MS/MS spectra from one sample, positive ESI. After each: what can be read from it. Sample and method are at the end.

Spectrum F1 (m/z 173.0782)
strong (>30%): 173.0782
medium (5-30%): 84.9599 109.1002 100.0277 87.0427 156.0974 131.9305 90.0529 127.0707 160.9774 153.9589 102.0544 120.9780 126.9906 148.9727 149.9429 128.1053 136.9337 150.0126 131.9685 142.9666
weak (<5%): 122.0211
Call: Ion formula probably C6H14NaO4+. This spectrum alone may not be enough to confirm it. Observed at 0.6 min.

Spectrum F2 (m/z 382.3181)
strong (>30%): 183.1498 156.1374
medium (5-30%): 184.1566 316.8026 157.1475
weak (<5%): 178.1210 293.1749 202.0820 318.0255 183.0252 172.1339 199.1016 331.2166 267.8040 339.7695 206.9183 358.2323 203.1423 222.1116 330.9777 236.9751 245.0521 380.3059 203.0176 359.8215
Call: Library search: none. Formula: undetermined. Observed at 1.7 min.

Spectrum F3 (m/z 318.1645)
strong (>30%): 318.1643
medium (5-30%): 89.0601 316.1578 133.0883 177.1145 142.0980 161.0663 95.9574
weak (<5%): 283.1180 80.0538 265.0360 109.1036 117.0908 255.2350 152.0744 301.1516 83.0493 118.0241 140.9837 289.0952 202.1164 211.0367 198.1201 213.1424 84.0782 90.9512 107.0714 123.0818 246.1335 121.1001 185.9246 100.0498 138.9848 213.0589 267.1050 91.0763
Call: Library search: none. Formula: undetermined. Small ions: 100.0498 C3H6N3O+, 89.0601 C4H9O2+, 83.0493 C5H7O+. Observed at 2.3 min.

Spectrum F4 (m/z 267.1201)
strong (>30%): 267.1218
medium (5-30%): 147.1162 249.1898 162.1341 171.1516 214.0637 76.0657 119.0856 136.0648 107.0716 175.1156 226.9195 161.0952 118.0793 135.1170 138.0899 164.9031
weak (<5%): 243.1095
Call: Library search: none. Formula: undetermined. Small ions: 147.1162 C11H15+, 135.1170 C10H15+. Observed at 2.7 min.

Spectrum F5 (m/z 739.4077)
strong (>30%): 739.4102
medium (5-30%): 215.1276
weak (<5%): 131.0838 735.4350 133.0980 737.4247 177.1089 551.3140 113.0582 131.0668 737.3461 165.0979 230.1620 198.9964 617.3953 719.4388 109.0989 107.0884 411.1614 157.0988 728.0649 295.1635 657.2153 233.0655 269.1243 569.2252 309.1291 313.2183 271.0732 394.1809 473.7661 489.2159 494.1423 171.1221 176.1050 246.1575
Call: Ion formula probably C33H64NaO16+. Another ion of the same compound would help confirm this. Observed at 2.9 min.

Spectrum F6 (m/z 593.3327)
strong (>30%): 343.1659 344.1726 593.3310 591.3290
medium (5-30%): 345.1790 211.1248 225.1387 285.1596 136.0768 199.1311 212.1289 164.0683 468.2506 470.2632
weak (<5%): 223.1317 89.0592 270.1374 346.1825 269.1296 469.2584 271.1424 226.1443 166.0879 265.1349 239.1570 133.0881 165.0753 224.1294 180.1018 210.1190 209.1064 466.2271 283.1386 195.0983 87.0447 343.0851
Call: C33H45N4O6+; most likely C33H44N4O6 as [M+H]+. No structure assigned. Class: Tetrapyrroles and derivatives. Observed at 2.9 min.
Peak formulas, by exact mass: m/z 223.1317 C13H19O3+ | m/z 225.1387 C15H17N2+ | m/z 269.1296 C16H17N2O2+ | m/z 271.1424 C16H19N2O2+ | m/z 285.1596 C17H21N2O2+ | m/z 343.1659 C19H23N2O4+ | m/z 344.1726 C19H24N2O4+• | m/z 345.1790 C19H25N2O4+ | m/z 469.2584 C28H37O6+ | m/z 470.2632 C26H36N3O5+
Possible structures for C33H44N4O6 [M+H]+ (probability): 12% CCC1=C(C)C(=O)NC1CC1=NC(=Cc2[nH]c(CC3NC(=O)C(CC)C3C)c(C)c2CCC(=O)O)C(CCC(=O)O)=C1C (in silico) | 4% CCC=C(C)C(Cc1[nH]c(C=C2N=C(CC3NC(=O)C(C)=C3CC)C(C)=C2CCC(=O)O)c(CCC(=O)O)c1C)NC=O | 84% none of these

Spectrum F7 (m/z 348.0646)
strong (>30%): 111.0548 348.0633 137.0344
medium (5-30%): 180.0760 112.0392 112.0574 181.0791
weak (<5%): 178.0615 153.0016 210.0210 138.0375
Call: Tentatively 5'-Hydroxypiroxicam, CN1C(C(=O)Nc2ccc(O)cn2)=C(O)c2ccccc2S1(=O)=O (C15H13N3O5S, [M+H]+). Class: Benzothiazines. Observed at 3.1 min.
Peak formulas, by exact mass: m/z 111.0548 C5H7N2O+ | m/z 112.0392 C5H6NO2+ | m/z 137.0344 C6H5N2O2+ | m/z 178.0615 C8H8N3O2+ | m/z 180.0760 C8H10N3O2+ | m/z 210.0210 C9H8NO3S+ | m/z 348.0633 C15H14N3O5S+ (precursor)
Possible structures for C15H13N3O5S [M+H]+ (probability): 56% 5'-Hydroxypiroxicam, CN1C(C(=O)Nc2ccc(O)cn2)=C(O)c2ccccc2S1(=O)=O | 19% CN1C(C(=O)Nc2ncccc2O)=C(O)c2ccccc2S1(=O)=O | 6% CN1C(C(=O)N=c2ccccn2O)=C(O)c2ccccc2S1(=O)=O | 4% CN1C(C(=O)Nc2cc(=O)cc[nH]2)=C(O)c2ccccc2S1(=O)=O | 15% none of these

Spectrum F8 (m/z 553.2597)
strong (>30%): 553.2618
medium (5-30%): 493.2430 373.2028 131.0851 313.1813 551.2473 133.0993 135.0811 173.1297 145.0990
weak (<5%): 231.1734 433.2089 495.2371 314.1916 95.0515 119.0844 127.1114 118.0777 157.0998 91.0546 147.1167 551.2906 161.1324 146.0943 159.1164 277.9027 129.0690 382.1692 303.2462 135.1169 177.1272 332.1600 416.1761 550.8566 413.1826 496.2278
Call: Composition C26H42NaO11+; not identified further. This scan alone may not settle the call. Observed at 3.4 min.
Peak formulas, by exact mass: m/z 91.0546 C7H7+ | m/z 118.0777 C9H10+• | m/z 119.0844 C9H11+ | m/z 127.1114 C8H15O+ | m/z 129.0690 C10H9+ | m/z 131.0851 C10H11+ | m/z 135.0811 C9H11O+ | m/z 135.1169 C10H15+ | m/z 147.1167 C11H15+ | m/z 159.1164 C12H15+ | m/z 161.1324 C12H17+ | m/z 177.1272 C12H17O+ | m/z 231.1734 C16H23O+ | m/z 332.1600 C17H25NaO5+• | m/z 413.1826 C20H29O9+ | m/z 433.2089 C20H33O10+ | m/z 553.2618 C26H42NaO11+ (precursor)

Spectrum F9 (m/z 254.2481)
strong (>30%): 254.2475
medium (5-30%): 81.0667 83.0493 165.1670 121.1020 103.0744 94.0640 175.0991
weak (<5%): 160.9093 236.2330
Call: Ion formula probably C16H32NO+. Observed at 4.2 min.

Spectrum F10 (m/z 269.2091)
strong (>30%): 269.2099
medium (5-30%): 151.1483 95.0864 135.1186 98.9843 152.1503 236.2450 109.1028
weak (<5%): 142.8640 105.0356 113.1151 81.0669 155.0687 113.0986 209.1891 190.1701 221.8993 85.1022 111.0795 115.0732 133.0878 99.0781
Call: Ion formula probably C16H29O3+. This scan alone may not settle the call. Observed at 4.3 min.

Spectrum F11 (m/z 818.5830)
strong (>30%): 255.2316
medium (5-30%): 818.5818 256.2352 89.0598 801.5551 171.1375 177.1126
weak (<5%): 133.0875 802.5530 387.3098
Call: Likely CCCCCCCCCCCCCC(=O)OCCOCCOCCOCCOCCOCCOCCOCCOCCOCCOCCOCCOCCO or a close isomer (C40H80O15, [M+NH4]+). Class: Fatty Acyls. Observed at 4.9 min.
Peak formulas, by exact mass: m/z 89.0598 C4H9O2+ | m/z 171.1375 C10H19O2+ | m/z 177.1126 C8H17O4+ | m/z 255.2316 C16H31O2+ | m/z 801.5551 C40H81O15+
Possible structures for C40H80O15 [M+NH4]+ (probability): 78% CCCCCCCCCCCCCC(=O)OCCOCCOCCOCCOCCOCCOCCOCCOCCOCCOCCOCCOCCO | 22% none of these

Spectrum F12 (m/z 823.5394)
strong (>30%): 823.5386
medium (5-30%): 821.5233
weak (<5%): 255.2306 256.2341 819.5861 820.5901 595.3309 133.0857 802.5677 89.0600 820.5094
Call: Composition C40H80NaO15+; not identified further. Another ion of the same compound would help confirm this. Observed at 4.9 min.

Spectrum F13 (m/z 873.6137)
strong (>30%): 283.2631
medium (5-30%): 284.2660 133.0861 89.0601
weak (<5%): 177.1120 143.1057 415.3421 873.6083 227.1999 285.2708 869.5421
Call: Tentatively CCCCCCCCCCCCCCCC(=O)OCCOCCOCCOCCOCCOCCOCCOCCOCCOCCOCCOCCOCCOCCO or a related isomer (C44H88O16, [M+H]+). Observed at 5.5 min.
Peak formulas, by exact mass: m/z 89.0601 C4H9O2+ | m/z 133.0861 C6H13O3+ | m/z 177.1120 C8H17O4+ | m/z 283.2631 C18H35O2+ | m/z 873.6083 C44H89O16+ (precursor)
Possible structures for C44H88O16 [M+H]+ (probability): 61% CCCCCCCCCCCCCCCC(=O)OCCOCCOCCOCCOCCOCCOCCOCCOCCOCCOCCOCCOCCOCCO | 39% none of these

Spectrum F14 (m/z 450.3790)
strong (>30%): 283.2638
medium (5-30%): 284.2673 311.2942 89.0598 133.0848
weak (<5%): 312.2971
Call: Composition C24H52NO6+; not identified further. Much of the strong signal is not assigned to this ion. Observed at 6.1 min.

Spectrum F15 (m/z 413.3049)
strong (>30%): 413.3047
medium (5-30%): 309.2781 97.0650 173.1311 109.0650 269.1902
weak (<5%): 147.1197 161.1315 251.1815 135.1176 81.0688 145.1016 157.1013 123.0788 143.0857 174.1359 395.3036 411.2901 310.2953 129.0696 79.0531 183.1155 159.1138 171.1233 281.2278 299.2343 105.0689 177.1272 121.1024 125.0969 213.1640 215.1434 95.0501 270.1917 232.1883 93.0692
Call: C27H41O3+; most likely C27H40O3 as [M+H]+. No structure assigned. Observed at 6.3 min.
Peak formulas, by exact mass: m/z 79.0531 C6H7+ | m/z 81.0688 C6H9+ | m/z 93.0692 C7H9+ | m/z 97.0650 C6H9O+ | m/z 105.0689 C8H9+ | m/z 109.0650 C7H9O+ | m/z 125.0969 C8H13O+ | m/z 129.0696 C10H9+ | m/z 135.1176 C10H15+ | m/z 143.0857 C11H11+ | m/z 145.1016 C11H13+ | m/z 157.1013 C12H13+ | m/z 161.1315 C12H17+ | m/z 177.1272 C12H17O+ | m/z 183.1155 C14H15+ | m/z 213.1640 C16H21+ | m/z 215.1434 C15H19O+ | m/z 269.1902 C19H25O+ | m/z 281.2278 C21H29+ | m/z 309.2781 C20H37O2+ | m/z 413.3047 C27H41O3+ (precursor)
Possible structures for C27H40O3 [M+H]+ (probability): 12% spirost-4-en-3-one, CC1CCC2(OC1)OC1CC3C4CCC5=CC(=O)CCC5(C)C4CCC3(C)C1C2C | 4% Testosterone cypionate, CC12CCC(=O)C=C1CCC1C2CCC2(C)C(OC(=O)CCC3CCCC3)CCC12 | 84% none of these

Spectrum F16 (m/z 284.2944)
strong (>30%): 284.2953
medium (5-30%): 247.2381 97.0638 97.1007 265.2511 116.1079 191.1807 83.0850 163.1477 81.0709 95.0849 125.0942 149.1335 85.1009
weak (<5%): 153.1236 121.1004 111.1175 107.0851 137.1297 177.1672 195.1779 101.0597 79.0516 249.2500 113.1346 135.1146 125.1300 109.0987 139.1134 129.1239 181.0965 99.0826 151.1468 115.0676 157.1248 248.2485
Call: Ion formula probably C18H38NO+. Observed at 6.6 min.

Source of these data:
Source: Homo sapiens
Instrument: maXis
Study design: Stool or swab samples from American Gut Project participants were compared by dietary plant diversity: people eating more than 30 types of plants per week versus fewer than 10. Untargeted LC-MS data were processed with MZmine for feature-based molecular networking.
Treatment: diet with fewer than 10 types of plants
Method: maXis QTOF LC-MS
Project: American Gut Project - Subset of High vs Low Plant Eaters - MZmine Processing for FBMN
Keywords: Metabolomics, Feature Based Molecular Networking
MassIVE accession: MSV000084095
